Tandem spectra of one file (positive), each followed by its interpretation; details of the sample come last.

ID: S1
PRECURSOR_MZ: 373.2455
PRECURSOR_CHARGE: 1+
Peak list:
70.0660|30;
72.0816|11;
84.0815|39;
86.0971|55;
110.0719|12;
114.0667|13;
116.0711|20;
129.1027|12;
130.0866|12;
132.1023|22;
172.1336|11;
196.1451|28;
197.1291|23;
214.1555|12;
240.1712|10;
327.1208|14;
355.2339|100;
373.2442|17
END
[M+H]+ of C17H32N4O5; a weak lead is Gln-Leu-Ile, CCC(C)C(NC(=O)C(CC(C)C)NC(=O)C(N)CCC(N)=O)C(=O)O or something close to it. RT = 535 s.
Assigned peaks: 70.0660 C4H8N+ | 72.0816 C4H10N+ | 84.0815 C5H10N+ | 86.0971 C5H12N+ | 110.0719 C5H8N3+ | 114.0667 C4H8N3O+ | 116.0711 C5H10NO2+ | 129.1027 C6H13N2O+ | 130.0866 C6H12NO2+ | 132.1023 C6H14NO2+ | 172.1336 C9H18NO2+ | 196.1451 C10H18N3O+ | 197.1291 C10H17N2O2+ | 214.1555 C10H20N3O2+ | 240.1712 C12H22N3O2+ | 355.2339 C17H31N4O4+ (loss of H2O) | 373.2442 C17H33N4O5+ (precursor)

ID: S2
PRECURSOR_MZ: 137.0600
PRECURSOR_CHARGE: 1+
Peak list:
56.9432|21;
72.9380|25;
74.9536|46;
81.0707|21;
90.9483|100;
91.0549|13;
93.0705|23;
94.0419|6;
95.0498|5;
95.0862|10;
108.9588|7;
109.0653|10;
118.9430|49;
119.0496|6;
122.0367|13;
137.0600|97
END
Likely inorganic or metal-containing ion. RT = 531 s

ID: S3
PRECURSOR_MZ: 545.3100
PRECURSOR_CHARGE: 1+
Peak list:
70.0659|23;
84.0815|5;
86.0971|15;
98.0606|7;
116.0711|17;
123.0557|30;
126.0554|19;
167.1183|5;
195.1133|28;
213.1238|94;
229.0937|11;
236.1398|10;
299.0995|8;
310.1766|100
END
Tentative composition C27H41N6O6+. RT = 533 s.
Assigned peaks: 70.0659 C4H8N+ | 84.0815 C5H10N+ | 86.0971 C5H12N+ | 98.0606 C5H8NO+ | 116.0711 C5H10NO2+ | 123.0557 C6H7N2O+ | 126.0554 C6H8NO2+ | 167.1183 C9H15N2O+ | 195.1133 C10H15N2O2+ | 213.1238 C10H17N2O3+ | 229.0937 C8H13N4O4+ | 236.1398 C12H18N3O2+ | 299.0995 C11H15N4O6+ | 310.1766 C15H24N3O4+

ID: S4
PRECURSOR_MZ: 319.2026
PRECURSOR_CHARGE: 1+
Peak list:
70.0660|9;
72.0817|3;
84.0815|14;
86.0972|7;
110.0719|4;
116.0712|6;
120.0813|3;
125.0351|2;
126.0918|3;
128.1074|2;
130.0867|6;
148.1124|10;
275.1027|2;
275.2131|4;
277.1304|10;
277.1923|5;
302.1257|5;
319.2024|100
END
Tentative composition C18H27N2O3+. A better scan would help confirm this. RT = 529 s.
Assigned peaks: 70.0660 C4H8N+ | 72.0817 C4H10N+ | 84.0815 C5H10N+ | 86.0972 C5H12N+ | 116.0712 C5H10NO2+ | 120.0813 C8H10N+ | 125.0351 C5H5N2O2+ | 126.0918 C7H12NO+ | 128.1074 C7H14NO+ | 130.0867 C6H12NO2+ | 148.1124 C10H14N+ | 275.2131 C17H27N2O+ (loss of CO2) | 277.1923 C16H25N2O2+ (loss of C2H2O) | 319.2024 C18H27N2O3+ (precursor)

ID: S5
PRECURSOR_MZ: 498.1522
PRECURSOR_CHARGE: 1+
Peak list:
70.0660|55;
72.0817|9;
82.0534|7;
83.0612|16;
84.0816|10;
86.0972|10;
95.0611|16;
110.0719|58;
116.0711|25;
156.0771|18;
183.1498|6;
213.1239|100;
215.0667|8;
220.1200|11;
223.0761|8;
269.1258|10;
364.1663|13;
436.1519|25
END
Fragments with one fitting formula: 156.0771 C6H10N3O2+, 116.0711 C5H10NO2+, 95.0611 C5H7N2+, 86.0972 C5H12N+, 84.0816 C5H10N+, 83.0612 C4H7N2+, 72.0817 C4H10N+, 70.0660 C4H8N+. Possible markers: 70.0660 (proline immonium). RT = 531 s

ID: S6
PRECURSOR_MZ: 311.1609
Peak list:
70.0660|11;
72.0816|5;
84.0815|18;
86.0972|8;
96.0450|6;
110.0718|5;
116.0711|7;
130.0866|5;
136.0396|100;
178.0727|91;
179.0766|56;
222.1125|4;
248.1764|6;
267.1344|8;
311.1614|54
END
Tentative composition C15H23N2O5+. The call may need more than this one scan. RT = 530 s.
Assigned peaks: 70.0660 C4H8N+ | 72.0816 C4H10N+ | 84.0815 C5H10N+ | 86.0972 C5H12N+ | 96.0450 C5H6NO+ | 116.0711 C5H10NO2+ | 130.0866 C6H12NO2+ | 136.0396 C7H6NO2+ | 178.0727 C6H12NO5+ | 222.1125 C12H16NO3+ (loss of C3H7NO2) | 267.1344 C13H19N2O4+ (loss of C2H4O) | 311.1614 C15H23N2O5+ (precursor)

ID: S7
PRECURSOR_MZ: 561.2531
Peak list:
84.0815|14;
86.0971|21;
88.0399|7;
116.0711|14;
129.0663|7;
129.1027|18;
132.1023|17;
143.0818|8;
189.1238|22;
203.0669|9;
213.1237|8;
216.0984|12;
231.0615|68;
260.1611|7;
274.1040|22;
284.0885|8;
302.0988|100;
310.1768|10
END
Candidate ion formulas, none certain: C22H37N6O11+ (score 0.11, explains 100%). Fragments with one fitting formula: 143.0818 C6H11N2O2+, 129.0663 C5H9N2O2+, 116.0711 C5H10NO2+, 88.0399 C3H6NO2+, 86.0971 C5H12N+, 84.0815 C5H10N+. RT = 531 s

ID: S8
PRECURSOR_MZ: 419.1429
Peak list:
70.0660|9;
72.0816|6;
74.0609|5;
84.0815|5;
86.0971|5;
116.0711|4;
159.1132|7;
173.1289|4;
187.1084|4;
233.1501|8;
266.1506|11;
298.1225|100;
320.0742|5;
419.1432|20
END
Candidate ion formulas, none certain: C16H27N4O5S2+ (score 0.19, explains 97%). Fragments with one fitting formula: 84.0815 C5H10N+, 72.0816 C4H10N+, 70.0660 C4H8N+. RT = 530 s

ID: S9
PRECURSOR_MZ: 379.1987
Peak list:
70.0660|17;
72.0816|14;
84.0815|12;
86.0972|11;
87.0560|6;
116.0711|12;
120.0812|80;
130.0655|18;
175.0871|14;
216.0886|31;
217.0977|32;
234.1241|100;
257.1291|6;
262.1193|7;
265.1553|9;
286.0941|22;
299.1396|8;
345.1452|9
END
[M+H]+ of C18H26N4O5; probably Asn-Phe-Val, CC(C)C(NC(=O)C(Cc1ccccc1)NC(=O)C(N)CC(N)=O)C(=O)O or a near isomer. Likely class: Polypeptides. RT = 531 s.
Assigned peaks: 70.0660 C4H8N+ | 72.0816 C4H10N+ | 84.0815 C5H10N+ | 86.0972 C5H12N+ | 87.0560 C3H7N2O+ | 116.0711 C5H10NO2+ | 120.0812 C8H10N+ | 130.0655 C9H8N+ | 175.0871 C10H11N2O+ | 216.0886 C9H14NO5+ | 217.0977 C12H13N2O2+ | 234.1241 C12H16N3O2+ | 257.1291 C15H17N2O2+ | 262.1193 C13H16N3O3+ | 265.1553 C14H21N2O3+ | 299.1396 C17H19N2O3+ (loss of CH8N2O2)
Ranked candidates for C18H26N4O5 [M+H]+: 72% Asn-Phe-Val, CC(C)C(NC(=O)C(Cc1ccccc1)NC(=O)C(N)CC(N)=O)C(=O)O | 28% other

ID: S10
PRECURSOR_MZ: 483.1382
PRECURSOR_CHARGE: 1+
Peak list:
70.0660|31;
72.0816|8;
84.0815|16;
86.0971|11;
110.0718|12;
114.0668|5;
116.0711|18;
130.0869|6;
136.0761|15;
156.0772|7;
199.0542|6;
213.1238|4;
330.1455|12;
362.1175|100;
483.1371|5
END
Likely formula C20H26N4O6S2 ([M+H]+, ion C20H27N4O6S2+). RT = 528 s.
Assigned peaks: 70.0660 C4H8N+ | 72.0816 C4H10N+ | 84.0815 C5H10N+ | 86.0971 C5H12N+ | 110.0718 C5H8N3+ | 114.0668 C4H8N3O+ | 116.0711 C5H10NO2+ | 130.0869 C6H12NO2+ | 136.0761 C8H10NO+ | 156.0772 C6H10N3O2+ | 213.1238 C10H17N2O3+ | 330.1455 C17H20N3O4+ | 362.1175 C17H20N3O4S+ | 483.1371 C20H27N4O6S2+ (precursor)

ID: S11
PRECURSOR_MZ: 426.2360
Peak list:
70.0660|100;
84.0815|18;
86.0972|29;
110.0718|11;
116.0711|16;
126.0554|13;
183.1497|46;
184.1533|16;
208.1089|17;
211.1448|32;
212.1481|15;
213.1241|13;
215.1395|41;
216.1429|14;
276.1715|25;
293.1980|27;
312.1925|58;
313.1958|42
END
Tentative composition C19H32N5O6+. Another ion of the same compound would help confirm this. RT = 533 s.
Assigned peaks: 70.0660 C4H8N+ | 84.0815 C5H10N+ | 86.0972 C5H12N+ | 110.0718 C5H8N3+ | 116.0711 C5H10NO2+ | 126.0554 C6H8NO2+ | 183.1497 C10H19N2O+ | 208.1089 C10H14N3O2+ | 211.1448 C11H19N2O2+ | 213.1241 C10H17N2O3+ | 215.1395 C10H19N2O3+ | 276.1715 C15H22N3O2+ | 312.1925 C15H26N3O4+

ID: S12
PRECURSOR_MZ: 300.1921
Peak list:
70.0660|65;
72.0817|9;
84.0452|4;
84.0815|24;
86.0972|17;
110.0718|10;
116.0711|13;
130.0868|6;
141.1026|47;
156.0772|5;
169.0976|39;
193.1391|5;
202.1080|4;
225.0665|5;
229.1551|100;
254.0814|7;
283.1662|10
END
[M+H]+ of C14H25N3O4; a weak lead is Ala-Pro-Ile, CCC(C)C(NC(=O)C1CCCN1C(=O)C(C)N)C(=O)O or something close to it. RT = 538 s.
Assigned peaks: 70.0660 C4H8N+ | 72.0817 C4H10N+ | 84.0452 C4H6NO+ | 84.0815 C5H10N+ | 86.0972 C5H12N+ | 110.0718 C5H8N3+ | 116.0711 C5H10NO2+ | 130.0868 C6H12NO2+ | 141.1026 C7H13N2O+ | 156.0772 C6H10N3O2+ | 169.0976 C8H13N2O2+ | 202.1080 C9H16NO4+ (loss of C5H10N2) | 229.1551 C11H21N2O3+ (loss of C3H5NO) | 283.1662 C14H23N2O4+ (loss of NH3)
Ranked candidates for C14H25N3O4 [M+H]+: 48% Ala-Pro-Ile, CCC(C)C(NC(=O)C1CCCN1C(=O)C(C)N)C(=O)O | 12% Ala-Pro-Leu, CC(C)CC(NC(=O)C1CCCN1C(=O)C(C)N)C(=O)O | 40% other

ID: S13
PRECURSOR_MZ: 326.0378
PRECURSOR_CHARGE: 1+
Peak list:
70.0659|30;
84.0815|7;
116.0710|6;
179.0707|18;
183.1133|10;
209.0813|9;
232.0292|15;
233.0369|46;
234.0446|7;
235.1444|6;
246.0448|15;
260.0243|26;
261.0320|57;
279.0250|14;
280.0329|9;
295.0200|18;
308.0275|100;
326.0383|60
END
Likely Urothion, CSc1c(C(O)CO)sc2nc3nc(N)[nH]c(=O)c3nc12 (C11H11N5O3S2, [M+H]+). RT = 535 s.
Assigned peaks: 70.0659 C4H8N+ | 232.0292 C9H6N5OS+ (loss of C2H6O2S) | 233.0369 C9H7N5OS+• | 234.0446 C9H8N5OS+ (loss of C2H4O2S) | 246.0448 C10H8N5OS+ (loss of CH4O2S) | 260.0243 C10H6N5O2S+ (loss of CH6OS) | 261.0320 C10H7N5O2S+• | 279.0250 C10H9N5OS2+• | 280.0329 C10H10N5OS2+ (loss of CH2O2) | 295.0200 C10H9N5O2S2+• | 308.0275 C11H10N5O2S2+ (loss of H2O) | 326.0383 C11H12N5O3S2+ (precursor)
Ranked candidates for C11H11N5O3S2 [M+H]+: 76% Urothion, CSc1c(C(O)CO)sc2nc3nc(N)[nH]c(=O)c3nc12 | 24% other

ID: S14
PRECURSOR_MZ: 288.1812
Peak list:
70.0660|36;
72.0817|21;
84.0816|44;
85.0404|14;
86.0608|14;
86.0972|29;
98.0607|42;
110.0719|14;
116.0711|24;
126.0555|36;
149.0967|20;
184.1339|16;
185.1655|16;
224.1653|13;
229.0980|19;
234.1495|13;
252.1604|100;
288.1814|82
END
Likely formula C14H25NO5 ([M+H]+, ion C14H26NO5+). RT = 533 s.
Assigned peaks: 70.0660 C4H8N+ | 72.0817 C4H10N+ | 84.0816 C5H10N+ | 86.0608 C4H8NO+ | 86.0972 C5H12N+ | 98.0607 C5H8NO+ | 116.0711 C5H10NO2+ | 126.0555 C6H8NO2+ | 149.0967 C10H13O+ | 184.1339 C10H18NO2+ | 224.1653 C13H22NO2+ (loss of CH2O2 + H2O) | 234.1495 C14H20NO2+ (loss of 3 H2O) | 252.1604 C14H22NO3+ (loss of 2 H2O) | 288.1814 C14H26NO5+ (precursor)

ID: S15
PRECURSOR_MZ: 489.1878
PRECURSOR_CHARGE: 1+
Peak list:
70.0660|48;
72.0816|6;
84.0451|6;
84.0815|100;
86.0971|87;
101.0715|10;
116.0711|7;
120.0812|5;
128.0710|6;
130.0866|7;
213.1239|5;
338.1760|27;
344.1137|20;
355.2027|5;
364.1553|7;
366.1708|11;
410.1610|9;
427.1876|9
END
Candidate ion formulas, none certain: C24H29N2O9+ (score 0.34, explains 97%). Fragments with one fitting formula: 116.0711 C5H10NO2+, 101.0715 C4H9N2O+, 86.0971 C5H12N+, 84.0815 C5H10N+, 84.0451 C4H6NO+, 72.0816 C4H10N+, 70.0660 C4H8N+. Possible markers: 86.0971 (leucine or isoleucine immonium), 84.0815 (lysine or pipecolate immonium), 70.0660 (proline immonium). RT = 535 s

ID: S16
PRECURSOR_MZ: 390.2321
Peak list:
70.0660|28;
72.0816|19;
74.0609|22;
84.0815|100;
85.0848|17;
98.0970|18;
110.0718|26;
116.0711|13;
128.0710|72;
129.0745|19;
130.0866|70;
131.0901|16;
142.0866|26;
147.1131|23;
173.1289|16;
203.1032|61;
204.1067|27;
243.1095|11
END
Likely formula C18H32N2O7 ([M+H]+, ion C18H33N2O7+). Likely class: Carboxylic acids and derivatives. The selected precursor is its M+1 isotope peak. RT = 536 s

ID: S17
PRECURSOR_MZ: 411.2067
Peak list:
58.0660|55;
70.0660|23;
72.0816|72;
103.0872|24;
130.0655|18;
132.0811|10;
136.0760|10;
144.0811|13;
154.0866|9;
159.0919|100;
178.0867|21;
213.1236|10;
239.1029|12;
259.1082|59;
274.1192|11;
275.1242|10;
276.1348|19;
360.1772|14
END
Candidate ion formulas, none certain: C19H31N4O4S+ (score 0.15, explains 96%). Fragments with one fitting formula: 159.0919 C10H11N2+, 144.0811 C10H10N+, 132.0811 C9H10N+, 130.0655 C9H8N+, 103.0872 C4H11N2O+, 72.0816 C4H10N+, 70.0660 C4H8N+, 58.0660 C3H8N+. Possible markers: 159.0919 (tryptophan immonium), 130.0655 (indole methylene), 70.0660 (proline immonium). RT = 529 s

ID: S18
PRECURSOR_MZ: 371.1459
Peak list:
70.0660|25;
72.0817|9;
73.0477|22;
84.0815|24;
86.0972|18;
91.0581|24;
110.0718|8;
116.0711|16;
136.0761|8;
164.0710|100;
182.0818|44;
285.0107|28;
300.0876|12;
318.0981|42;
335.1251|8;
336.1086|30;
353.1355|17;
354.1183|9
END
Tentative composition C16H23N2O8+. Another ion of the same compound would help confirm this. RT = 530 s.
Assigned peaks: 70.0660 C4H8N+ | 72.0817 C4H10N+ | 84.0815 C5H10N+ | 86.0972 C5H12N+ | 116.0711 C5H10NO2+ | 136.0761 C8H10NO+ | 164.0710 C9H10NO2+ | 182.0818 C9H12NO3+ | 300.0876 C16H14NO5+ (loss of H9NO3) | 318.0981 C16H16NO6+ (loss of 2 H2O + NH3) | 335.1251 C16H19N2O6+ (loss of 2 H2O) | 336.1086 C16H18NO7+ (loss of H2O + NH3) | 353.1355 C16H21N2O7+ (loss of H2O) | 354.1183 C16H20NO8+ (loss of NH3)

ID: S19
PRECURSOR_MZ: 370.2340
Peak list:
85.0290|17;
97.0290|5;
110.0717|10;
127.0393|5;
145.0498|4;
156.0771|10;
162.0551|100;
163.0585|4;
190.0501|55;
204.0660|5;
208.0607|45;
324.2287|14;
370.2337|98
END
Tentative composition C18H32N3O5+. A better scan would help confirm this. RT = 536 s.
Assigned peaks: 85.0290 C4H5O2+ | 97.0290 C5H5O2+ | 110.0717 C5H8N3+ | 127.0393 C6H7O3+ | 145.0498 C6H9O4+ | 156.0771 C6H10N3O2+ | 162.0551 C9H8NO2+ | 190.0501 C10H8NO3+ | 324.2287 C17H30N3O3+ (loss of CH2O2) | 370.2337 C18H32N3O5+ (precursor)

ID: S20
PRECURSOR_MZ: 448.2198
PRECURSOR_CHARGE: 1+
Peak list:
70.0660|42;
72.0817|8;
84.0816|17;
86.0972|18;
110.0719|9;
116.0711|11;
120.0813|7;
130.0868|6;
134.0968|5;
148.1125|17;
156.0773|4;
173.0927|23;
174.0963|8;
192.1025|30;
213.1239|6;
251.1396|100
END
Tentative composition C21H30N5O6+. RT = 533 s.
Assigned peaks: 70.0660 C4H8N+ | 72.0817 C4H10N+ | 84.0816 C5H10N+ | 86.0972 C5H12N+ | 110.0719 C5H8N3+ | 116.0711 C5H10NO2+ | 120.0813 C8H10N+ | 130.0868 C6H12NO2+ | 134.0968 C9H12N+ | 148.1125 C10H14N+ | 156.0773 C6H10N3O2+ | 173.0927 C7H13N2O3+ | 192.1025 C11H14NO2+ | 213.1239 C10H17N2O3+ | 251.1396 C13H19N2O3+

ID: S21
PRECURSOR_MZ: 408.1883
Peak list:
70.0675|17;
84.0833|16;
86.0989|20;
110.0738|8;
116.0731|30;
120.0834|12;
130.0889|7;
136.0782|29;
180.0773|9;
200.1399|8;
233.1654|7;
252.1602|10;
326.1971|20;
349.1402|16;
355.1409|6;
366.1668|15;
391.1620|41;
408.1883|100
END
Tentative composition C18H26N5O6+. RT = 537 s.
Assigned peaks: 180.0773 C8H10N3O2+ | 200.1399 C9H18N3O2+ | 233.1654 C14H21N2O+ | 252.1602 C14H22NO3+ | 326.1971 C15H26N4O4+• | 349.1402 C17H21N2O6+ (loss of CH5N3) | 355.1409 C18H19N4O4+ (loss of 2 H2O + NH3) | 366.1668 C17H24N3O6+ (loss of CH2N2) | 391.1620 C18H23N4O6+ (loss of NH3) | 408.1883 C18H26N5O6+ (precursor)

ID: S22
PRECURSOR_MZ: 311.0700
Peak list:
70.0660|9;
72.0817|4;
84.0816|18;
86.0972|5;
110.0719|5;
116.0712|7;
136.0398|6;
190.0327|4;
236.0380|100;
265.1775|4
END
Neutral losses: C2H5NO2 to 236.0380. Fragments with one fitting formula: 116.0712 C5H10NO2+, 86.0972 C5H12N+, 84.0816 C5H10N+, 70.0660 C4H8N+. Possible markers: 84.0816 (lysine or pipecolate immonium). RT = 538 s

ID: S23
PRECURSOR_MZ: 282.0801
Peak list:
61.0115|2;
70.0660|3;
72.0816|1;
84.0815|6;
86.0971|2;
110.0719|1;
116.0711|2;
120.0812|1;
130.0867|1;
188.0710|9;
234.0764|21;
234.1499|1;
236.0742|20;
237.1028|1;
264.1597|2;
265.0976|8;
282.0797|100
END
Tentative composition C13H16NO4S+. RT = 533 s.
Assigned peaks: 61.0115 C2H5S+ | 70.0660 C4H8N+ | 72.0816 C4H10N+ | 84.0815 C5H10N+ | 86.0971 C5H12N+ | 116.0711 C5H10NO2+ | 120.0812 C8H10N+ | 130.0867 C6H12NO2+ | 188.0710 C11H10NO2+ (loss of C2H6O2S) | 234.0764 C12H12NO4+ (loss of CH4S) | 236.0742 C12H14NO2S+ (loss of CH2O2) | 282.0797 C13H16NO4S+ (precursor)

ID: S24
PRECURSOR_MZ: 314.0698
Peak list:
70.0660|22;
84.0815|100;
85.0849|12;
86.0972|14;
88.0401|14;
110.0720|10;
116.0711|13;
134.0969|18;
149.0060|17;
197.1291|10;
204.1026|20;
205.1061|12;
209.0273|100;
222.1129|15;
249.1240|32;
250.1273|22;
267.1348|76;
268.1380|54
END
Likely formula C13H15NO6S ([M+H]+, ion C13H16NO6S+). RT = 534 s.
Assigned peaks: 70.0660 C4H8N+ | 84.0815 C5H10N+ | 86.0972 C5H12N+ | 88.0401 C3H6NO2+ | 116.0711 C5H10NO2+ | 134.0969 C9H12N+ | 149.0060 C8H5OS+ | 204.1026 C12H14NO2+ | 209.0273 C10H9O3S+ | 222.1129 C12H16NO3+ (loss of CO3S)

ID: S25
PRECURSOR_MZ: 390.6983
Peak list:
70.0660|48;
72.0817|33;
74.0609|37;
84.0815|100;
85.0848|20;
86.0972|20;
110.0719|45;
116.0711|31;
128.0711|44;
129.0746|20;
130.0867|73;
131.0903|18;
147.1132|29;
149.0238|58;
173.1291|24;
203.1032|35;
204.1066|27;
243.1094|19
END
Fragments with one fitting formula: 147.1132 C6H15N2O2+, 116.0711 C5H10NO2+, 86.0972 C5H12N+, 84.0815 C5H10N+, 74.0609 C3H8NO+, 72.0817 C4H10N+, 70.0660 C4H8N+. Possible markers: 86.0972 (leucine or isoleucine immonium), 84.0815 (lysine or pipecolate immonium), 70.0660 (proline immonium). RT = 536 s

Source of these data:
Source: Mus musculus
Acquired on: Q-Exactive
Study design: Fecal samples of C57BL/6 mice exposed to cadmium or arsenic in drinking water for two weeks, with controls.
Time: 2 weeks exposure
Medium: drinking water
Strain: C57BL/6
Material: feces
Method: nanoLC Q-Exactive positive DDA
Dataset: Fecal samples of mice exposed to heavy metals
